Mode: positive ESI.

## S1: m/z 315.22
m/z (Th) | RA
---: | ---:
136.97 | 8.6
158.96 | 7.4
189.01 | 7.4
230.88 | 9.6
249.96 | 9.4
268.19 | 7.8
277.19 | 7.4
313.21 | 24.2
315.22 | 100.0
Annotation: Tentative composition C14H32N2NaO4+. This ion alone may not settle the call. Eluted at 4.7 min.

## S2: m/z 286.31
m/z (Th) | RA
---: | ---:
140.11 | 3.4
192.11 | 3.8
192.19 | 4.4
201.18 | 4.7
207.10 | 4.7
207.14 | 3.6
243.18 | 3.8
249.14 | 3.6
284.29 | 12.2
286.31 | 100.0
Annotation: The ion is C18H40NO+. This scan alone may not settle the call. Eluted at 5.9 min.

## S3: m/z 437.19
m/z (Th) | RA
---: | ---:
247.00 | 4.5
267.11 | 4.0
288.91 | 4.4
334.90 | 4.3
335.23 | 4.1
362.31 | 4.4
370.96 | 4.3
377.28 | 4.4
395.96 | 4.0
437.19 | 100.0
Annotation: Tentative composition C24H30NaO6+. This ion alone may not settle the call. Eluted at 3.7 min.

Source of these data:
Mass spectrometer: maXis
Run type: blank
Method: LC-ESI-qToF MS/MS, maXis
Dataset: Cyanobacteria
Repository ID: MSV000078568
